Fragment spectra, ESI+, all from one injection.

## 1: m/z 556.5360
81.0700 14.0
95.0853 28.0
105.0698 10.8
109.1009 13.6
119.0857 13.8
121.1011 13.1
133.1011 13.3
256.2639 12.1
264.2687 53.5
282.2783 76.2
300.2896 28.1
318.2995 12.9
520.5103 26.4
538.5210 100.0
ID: Fragments with one fitting formula: 133.1011 C10H13+, 121.1011 C9H13+, 119.0857 C9H11+, 109.1009 C8H13+, 105.0698 C8H9+, 95.0853 C7H11+, 81.0700 C6H9+. tR 441 s.

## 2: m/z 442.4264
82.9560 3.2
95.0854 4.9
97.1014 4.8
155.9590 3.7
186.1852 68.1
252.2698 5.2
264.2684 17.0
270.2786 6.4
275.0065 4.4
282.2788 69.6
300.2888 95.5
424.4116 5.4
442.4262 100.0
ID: Likely the lipid Cer 27:0;O2 (C27H55NO3, [M+H]+). tR 408 s.
Annotated peaks: 95.0854 C7H11+; 97.1014 C7H13+; 186.1852 C11H24NO+; 252.2698 C17H34N+; 270.2786 C17H36NO+; 282.2788 C18H36NO+; 300.2888 C18H38NO2+; 442.4262 C27H56NO3+ (precursor)

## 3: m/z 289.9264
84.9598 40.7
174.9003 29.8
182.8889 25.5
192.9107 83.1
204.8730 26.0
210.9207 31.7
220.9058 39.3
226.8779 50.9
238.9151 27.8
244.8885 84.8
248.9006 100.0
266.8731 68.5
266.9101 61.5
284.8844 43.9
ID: Reads as inorganic or metal-containing ion. tR 471 s.

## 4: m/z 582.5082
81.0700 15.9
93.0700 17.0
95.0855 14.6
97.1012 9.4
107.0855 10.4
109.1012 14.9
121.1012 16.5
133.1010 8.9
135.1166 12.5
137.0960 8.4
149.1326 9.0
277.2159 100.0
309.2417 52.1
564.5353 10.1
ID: Ion formula probably C35H68NO5+. Another ion of the same compound would help confirm this. tR 447 s.
Annotated peaks: 81.0700 C6H9+; 93.0700 C7H9+; 95.0855 C7H11+; 97.1012 C7H13+; 107.0855 C8H11+; 109.1012 C8H13+; 121.1012 C9H13+; 133.1010 C10H13+; 135.1166 C10H15+; 137.0960 C9H13O+; 149.1326 C11H17+; 277.2159 C18H29O2+; 309.2417 C19H33O3+

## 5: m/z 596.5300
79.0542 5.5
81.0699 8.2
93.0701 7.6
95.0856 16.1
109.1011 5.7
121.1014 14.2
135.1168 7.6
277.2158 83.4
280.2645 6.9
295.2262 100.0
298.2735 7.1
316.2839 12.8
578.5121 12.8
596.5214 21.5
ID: Fragments with one fitting formula: 135.1168 C10H15+, 121.1014 C9H13+, 109.1011 C8H13+, 95.0856 C7H11+, 93.0701 C7H9+, 81.0699 C6H9+, 79.0542 C6H7+. tR 439 s.

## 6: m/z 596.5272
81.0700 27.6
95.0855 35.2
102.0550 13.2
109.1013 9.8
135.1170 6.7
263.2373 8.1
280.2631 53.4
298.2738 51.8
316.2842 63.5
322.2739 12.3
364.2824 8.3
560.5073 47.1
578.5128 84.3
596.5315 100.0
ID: Ranked ion formulas (unconfirmed): C36H70NO5+ 0.83. If right, neutral C36H69NO5, [M+H]+. If C36H70NO5+: peaks explained: 578.5128 C36H68NO4+, 322.2739 C20H36NO2+, 316.2842 C18H38NO3+, 298.2738 C18H36NO2+, 280.2631 C18H34NO+, 263.2373 C18H31O+, 135.1170 C10H15+, 109.1013 C8H13+, 102.0550 C4H8NO2+, 95.0855 C7H11+, 81.0700 C6H9+. Precursor loses 2 H2O to 560.5073. tR 462 s.

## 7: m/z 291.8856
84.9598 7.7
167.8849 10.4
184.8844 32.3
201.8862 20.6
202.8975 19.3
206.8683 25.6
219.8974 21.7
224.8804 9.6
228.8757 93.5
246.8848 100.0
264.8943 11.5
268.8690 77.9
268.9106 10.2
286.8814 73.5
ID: Reads as inorganic or metal-containing ion. tR 467 s.

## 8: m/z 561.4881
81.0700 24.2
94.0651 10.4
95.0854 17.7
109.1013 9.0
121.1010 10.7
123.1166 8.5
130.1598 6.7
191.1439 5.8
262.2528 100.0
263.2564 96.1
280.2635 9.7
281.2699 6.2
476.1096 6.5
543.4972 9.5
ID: The ion is C36H65O4+. This scan alone may not settle the call. Much of the strong signal is not assigned to this ion. tR 393 s.

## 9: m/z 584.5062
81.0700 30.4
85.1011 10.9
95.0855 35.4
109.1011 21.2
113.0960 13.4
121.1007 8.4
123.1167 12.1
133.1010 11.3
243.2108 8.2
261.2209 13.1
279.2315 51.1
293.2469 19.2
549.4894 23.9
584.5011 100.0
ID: Ranked ion formulas (unconfirmed): C35H70NO3S+ 0.08. Fragments with one fitting formula: 133.1010 C10H13+, 123.1167 C9H15+, 121.1007 C9H13+, 113.0960 C7H13O+, 109.1011 C8H13+, 95.0855 C7H11+, 85.1011 C6H13+, 81.0700 C6H9+. tR 426 s.

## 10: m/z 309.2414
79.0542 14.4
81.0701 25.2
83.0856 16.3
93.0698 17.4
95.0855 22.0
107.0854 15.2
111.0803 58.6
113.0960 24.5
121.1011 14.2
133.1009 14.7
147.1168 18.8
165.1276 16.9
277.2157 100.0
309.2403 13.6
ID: Likely the lipid FA 18:3;O methyl ester (C19H32O3, [M+H]+). tR 400 s.
Annotated peaks: 79.0542 C6H7+; 81.0701 C6H9+; 83.0856 C6H11+; 93.0698 C7H9+; 95.0855 C7H11+; 107.0854 C8H11+; 111.0803 C7H11O+; 113.0960 C7H13O+; 121.1011 C9H13+; 133.1009 C10H13+; 147.1168 C11H15+; 165.1276 C11H17O+; 277.2157 C18H29O2+; 309.2403 C19H33O3+ (precursor)

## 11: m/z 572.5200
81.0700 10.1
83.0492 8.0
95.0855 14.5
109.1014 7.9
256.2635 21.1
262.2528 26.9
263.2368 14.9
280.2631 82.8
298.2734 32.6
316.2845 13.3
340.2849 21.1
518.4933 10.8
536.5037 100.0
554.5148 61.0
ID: Fragments with one fitting formula: 109.1014 C8H13+, 95.0855 C7H11+, 83.0492 C5H7O+, 81.0700 C6H9+. tR 399 s.

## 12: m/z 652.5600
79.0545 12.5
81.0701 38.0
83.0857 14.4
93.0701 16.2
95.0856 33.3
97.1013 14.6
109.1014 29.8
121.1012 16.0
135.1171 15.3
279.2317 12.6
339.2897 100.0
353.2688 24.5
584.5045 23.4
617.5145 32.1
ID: Ranked ion formulas (unconfirmed): C38H74N3O5+ 0.12. Fragments with one fitting formula: 135.1171 C10H15+, 121.1012 C9H13+, 109.1014 C8H13+, 97.1013 C7H13+, 95.0856 C7H11+, 93.0701 C7H9+, 83.0857 C6H11+, 81.0701 C6H9+, 79.0545 C6H7+. tR 421 s.

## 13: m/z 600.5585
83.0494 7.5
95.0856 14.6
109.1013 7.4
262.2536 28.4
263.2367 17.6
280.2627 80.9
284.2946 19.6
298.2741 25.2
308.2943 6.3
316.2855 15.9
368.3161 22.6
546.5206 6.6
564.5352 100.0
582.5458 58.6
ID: Ranked ion formulas (unconfirmed): C36H74NO5+ 0.81. If right, neutral C36H73NO5, [M+H]+. If C36H74NO5+: fragment formulas: 582.5458 C36H72NO4+, 564.5352 C36H70NO3+, 316.2855 C18H38NO3+, 308.2943 C20H38NO+, 298.2741 C18H36NO2+, 284.2946 C18H38NO+, 280.2627 C18H34NO+, 263.2367 C18H31O+, 262.2536 C18H32N+, 109.1013 C8H13+, 95.0856 C7H11+, 83.0494 C5H7O+. tR 439 s.

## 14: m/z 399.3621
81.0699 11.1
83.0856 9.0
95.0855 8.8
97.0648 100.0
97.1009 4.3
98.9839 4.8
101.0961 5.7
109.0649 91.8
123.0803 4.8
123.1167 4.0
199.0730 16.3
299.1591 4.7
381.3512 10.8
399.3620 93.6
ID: [M+H]+ of C28H46O; best candidate, uncertain: campest-4-en-3-one, CC(C)C(C)CCC(C)C1CCC2C3CCC4=CC(=O)CCC4(C)C3CCC12C. Class: Steroids and steroid derivatives. tR 429 s.
Annotated peaks: 81.0699 C6H9+; 83.0856 C6H11+; 95.0855 C7H11+; 97.0648 C6H9O+; 97.1009 C7H13+; 101.0961 C6H13O+; 109.0649 C7H9O+; 123.0803 C8H11O+; 381.3512 C28H45+; 399.3620 C28H47O+ (precursor)
Chance of each structure for C28H46O [M+H]+: campest-4-en-3-one, CC(C)C(C)CCC(C)C1CCC2C3CCC4=CC(=O)CCC4(C)C3CCC12C 67%; CCC(C)CCCC(C)C1CCC2C3CCC4=CC(=O)CCC4(C)C3CCC12C 3%; not listed 30%

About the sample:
Species: Zea mays, Bacillus subtilis
Mass spectrometer: Q-Exactive
Study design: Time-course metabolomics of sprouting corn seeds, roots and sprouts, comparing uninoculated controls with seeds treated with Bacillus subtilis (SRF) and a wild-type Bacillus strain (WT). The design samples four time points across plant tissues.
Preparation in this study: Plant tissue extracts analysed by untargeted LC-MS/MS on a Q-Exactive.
Run details: time: time point T4; material: seed
Study: Corn Time Laps II
MassIVE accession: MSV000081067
